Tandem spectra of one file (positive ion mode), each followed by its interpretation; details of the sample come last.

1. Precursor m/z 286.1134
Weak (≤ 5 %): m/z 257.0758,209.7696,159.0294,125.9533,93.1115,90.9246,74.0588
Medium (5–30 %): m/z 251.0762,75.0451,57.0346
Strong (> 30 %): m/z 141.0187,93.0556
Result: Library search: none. No formula scored well. Small ions: 93.0556 C3H9O3+, 75.0451 C3H7O2+. Retention 805 s.

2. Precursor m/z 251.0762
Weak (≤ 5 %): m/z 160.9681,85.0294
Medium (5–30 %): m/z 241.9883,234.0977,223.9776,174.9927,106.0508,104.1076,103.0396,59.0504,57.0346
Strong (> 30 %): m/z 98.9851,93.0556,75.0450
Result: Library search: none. No formula scored well. Small ions: 106.0508 C3H8NO3+, 103.0396 C4H7O3+, 93.0556 C3H9O3+, 75.0450 C3H7O2+. Retention 806 s.

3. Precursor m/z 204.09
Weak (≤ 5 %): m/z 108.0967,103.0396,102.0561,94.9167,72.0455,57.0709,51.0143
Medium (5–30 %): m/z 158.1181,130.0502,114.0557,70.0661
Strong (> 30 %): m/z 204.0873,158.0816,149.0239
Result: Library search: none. No formula scored well. Small ions: 70.0661 C4H8N+, 57.0709 C4H9+. Retention 807 s.

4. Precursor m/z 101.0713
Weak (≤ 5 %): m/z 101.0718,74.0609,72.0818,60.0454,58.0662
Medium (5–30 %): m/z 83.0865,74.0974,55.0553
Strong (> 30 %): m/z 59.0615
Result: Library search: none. No formula scored well. Retention 809 s.

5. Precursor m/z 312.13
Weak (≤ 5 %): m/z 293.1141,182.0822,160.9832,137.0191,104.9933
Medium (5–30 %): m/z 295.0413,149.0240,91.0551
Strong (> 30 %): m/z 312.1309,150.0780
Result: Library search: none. No formula scored well. Small ions: 150.0780 C6H8N5+, 91.0551 C7H7+. Retention 811 s.

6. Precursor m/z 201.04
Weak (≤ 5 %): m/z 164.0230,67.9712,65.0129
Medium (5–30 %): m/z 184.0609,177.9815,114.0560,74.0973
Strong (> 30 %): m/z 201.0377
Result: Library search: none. No formula scored well. Retention 812 s.

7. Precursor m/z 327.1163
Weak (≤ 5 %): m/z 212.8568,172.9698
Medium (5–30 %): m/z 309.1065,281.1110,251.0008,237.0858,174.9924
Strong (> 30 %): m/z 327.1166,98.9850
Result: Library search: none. No formula scored well. Retention 813 s.

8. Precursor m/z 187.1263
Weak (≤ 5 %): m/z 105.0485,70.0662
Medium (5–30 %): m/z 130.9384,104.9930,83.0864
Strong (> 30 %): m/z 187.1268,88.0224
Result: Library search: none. No formula scored well. Small ions: 83.0864 C6H11+. Retention 816 s.

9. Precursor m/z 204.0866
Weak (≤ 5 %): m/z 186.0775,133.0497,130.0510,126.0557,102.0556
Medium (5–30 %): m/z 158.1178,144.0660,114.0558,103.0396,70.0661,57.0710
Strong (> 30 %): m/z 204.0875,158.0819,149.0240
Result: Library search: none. No formula scored well. Small ions: 158.0819 C7H12NO3+, 144.0660 C6H10NO3+, 130.0510 C5H8NO3+, 114.0558 C5H8NO2+, 103.0396 C4H7O3+, 102.0556 C4H8NO2+, 70.0661 C4H8N+. Retention 818 s.

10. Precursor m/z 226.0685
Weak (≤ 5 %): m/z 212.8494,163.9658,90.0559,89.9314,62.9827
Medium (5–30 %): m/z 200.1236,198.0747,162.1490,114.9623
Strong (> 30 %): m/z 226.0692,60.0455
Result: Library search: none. No formula scored well. Small ions: 90.0559 C3H8NO2+. Retention 818 s.

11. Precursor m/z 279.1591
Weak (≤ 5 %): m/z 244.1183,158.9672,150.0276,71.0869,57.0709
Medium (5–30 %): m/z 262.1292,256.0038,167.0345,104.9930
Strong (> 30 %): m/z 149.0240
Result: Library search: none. No formula scored well. Retention 819 s.

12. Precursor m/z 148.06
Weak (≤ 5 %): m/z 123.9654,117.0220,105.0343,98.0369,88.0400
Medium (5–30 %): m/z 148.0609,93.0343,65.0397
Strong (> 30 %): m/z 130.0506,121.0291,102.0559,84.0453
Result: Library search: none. No formula scored well. Small ions: 130.0506 C5H8NO3+, 102.0559 C4H8NO2+, 84.0453 C4H6NO+. Retention 819 s.

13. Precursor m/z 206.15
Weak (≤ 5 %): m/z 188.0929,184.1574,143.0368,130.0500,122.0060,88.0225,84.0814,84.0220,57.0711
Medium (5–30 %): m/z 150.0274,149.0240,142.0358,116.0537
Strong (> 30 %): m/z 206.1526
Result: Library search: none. No formula scored well. Small ions: 84.0814 C5H10N+. Retention 820 s.

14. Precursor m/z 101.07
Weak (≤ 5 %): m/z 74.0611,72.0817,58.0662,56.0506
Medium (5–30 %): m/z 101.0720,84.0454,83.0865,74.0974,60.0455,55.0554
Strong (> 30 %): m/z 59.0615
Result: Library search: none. No formula scored well. Small ions: 84.0454 C4H6NO+. Retention 821 s.

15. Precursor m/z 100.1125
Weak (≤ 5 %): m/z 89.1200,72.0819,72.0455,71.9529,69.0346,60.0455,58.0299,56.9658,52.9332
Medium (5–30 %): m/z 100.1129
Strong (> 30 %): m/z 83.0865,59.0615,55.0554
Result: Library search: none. No formula scored well. Small ions: 83.0865 C6H11+. Retention 822 s.

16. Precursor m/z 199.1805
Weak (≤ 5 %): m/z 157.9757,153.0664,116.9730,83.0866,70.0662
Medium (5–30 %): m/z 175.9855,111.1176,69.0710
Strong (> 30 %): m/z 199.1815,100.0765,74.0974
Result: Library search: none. No formula scored well. Small ions: 111.1176 C8H15+, 100.0765 C5H10NO+, 74.0974 C4H12N+. Retention 825 s.

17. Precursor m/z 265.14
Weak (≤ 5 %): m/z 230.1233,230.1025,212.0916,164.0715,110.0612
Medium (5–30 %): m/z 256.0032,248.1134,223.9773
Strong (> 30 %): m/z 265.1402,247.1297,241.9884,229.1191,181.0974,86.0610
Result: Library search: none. No formula scored well. Small ions: 86.0610 C4H8NO+. Retention 825 s.

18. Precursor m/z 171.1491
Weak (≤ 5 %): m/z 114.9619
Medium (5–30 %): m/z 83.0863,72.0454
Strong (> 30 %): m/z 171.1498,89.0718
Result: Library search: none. No formula scored well. Small ions: 89.0718 C3H9N2O+, 83.0863 C6H11+, 72.0454 C3H6NO+. Retention 826 s.

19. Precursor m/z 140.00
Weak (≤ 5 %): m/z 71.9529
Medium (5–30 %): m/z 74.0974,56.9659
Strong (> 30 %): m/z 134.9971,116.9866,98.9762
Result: Reads as inorganic or metal-containing ion. Retention 828 s.

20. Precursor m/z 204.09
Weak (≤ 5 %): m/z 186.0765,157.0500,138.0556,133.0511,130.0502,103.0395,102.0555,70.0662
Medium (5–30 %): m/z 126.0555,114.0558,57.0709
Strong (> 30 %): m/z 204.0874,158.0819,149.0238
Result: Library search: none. No formula scored well. Retention 828 s.

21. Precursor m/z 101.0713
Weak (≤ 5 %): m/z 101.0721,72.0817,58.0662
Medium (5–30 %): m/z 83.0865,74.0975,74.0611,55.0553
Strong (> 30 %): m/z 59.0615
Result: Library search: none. No formula scored well. Small ions: 74.0611 C3H8NO+. Retention 832 s.

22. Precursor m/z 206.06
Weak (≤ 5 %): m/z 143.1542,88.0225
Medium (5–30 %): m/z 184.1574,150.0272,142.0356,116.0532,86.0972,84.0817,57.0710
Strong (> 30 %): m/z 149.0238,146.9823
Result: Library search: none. No formula scored well. Small ions: 86.0972 C5H12N+, 84.0817 C5H10N+. Retention 833 s.

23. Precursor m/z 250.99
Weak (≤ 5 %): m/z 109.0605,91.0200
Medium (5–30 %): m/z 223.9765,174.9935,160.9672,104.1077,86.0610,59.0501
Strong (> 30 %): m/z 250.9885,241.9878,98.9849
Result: Reads as inorganic or metal-containing ion. Retention 834 s.

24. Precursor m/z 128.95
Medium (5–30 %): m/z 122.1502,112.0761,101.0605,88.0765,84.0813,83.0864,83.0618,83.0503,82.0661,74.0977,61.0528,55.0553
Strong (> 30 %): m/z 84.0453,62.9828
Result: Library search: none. No formula scored well. Retention 836 s.

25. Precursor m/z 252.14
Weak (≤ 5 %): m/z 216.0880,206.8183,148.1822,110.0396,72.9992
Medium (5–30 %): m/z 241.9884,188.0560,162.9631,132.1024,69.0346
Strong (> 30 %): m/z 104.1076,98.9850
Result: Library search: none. No formula scored well. Small ions: 132.1024 C6H14NO2+, 104.1076 C5H14NO+. Retention 838 s.

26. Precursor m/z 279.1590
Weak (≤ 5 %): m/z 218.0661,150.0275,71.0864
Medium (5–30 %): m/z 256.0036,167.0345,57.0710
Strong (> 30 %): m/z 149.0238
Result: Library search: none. No formula scored well. Retention 841 s.

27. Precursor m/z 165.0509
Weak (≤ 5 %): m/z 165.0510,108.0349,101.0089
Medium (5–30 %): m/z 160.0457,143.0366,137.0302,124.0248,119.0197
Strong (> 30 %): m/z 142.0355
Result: Probably not a sample metabolite as such: magnesium adduct ion, MgC6H9N2O2+. Retention 842 s.

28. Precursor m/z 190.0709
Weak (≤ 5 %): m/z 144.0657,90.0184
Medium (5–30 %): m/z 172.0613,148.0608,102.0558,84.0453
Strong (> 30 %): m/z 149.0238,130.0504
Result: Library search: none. No formula scored well. Small ions: 130.0504 C5H8NO3+, 102.0558 C4H8NO2+, 84.0453 C4H6NO+. Retention 843 s.

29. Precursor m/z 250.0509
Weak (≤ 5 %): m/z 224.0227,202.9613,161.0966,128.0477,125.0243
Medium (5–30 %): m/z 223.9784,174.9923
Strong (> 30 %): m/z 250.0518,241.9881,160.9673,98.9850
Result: Reads as inorganic or metal-containing ion. Retention 843 s.

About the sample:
Source: Burkholderia_sp
Instrument: Q Exactive
Preparation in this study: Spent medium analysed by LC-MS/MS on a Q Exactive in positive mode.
Sample: treatment: bacterial isolate incubation in plant exudates; material: spent medium; method: Q Exactive, positive mode, LC-MS/MS; strain: URHA0054
Study: Avena isolates exudates uptake
Tags: Avena, isolates, exudates, uptake
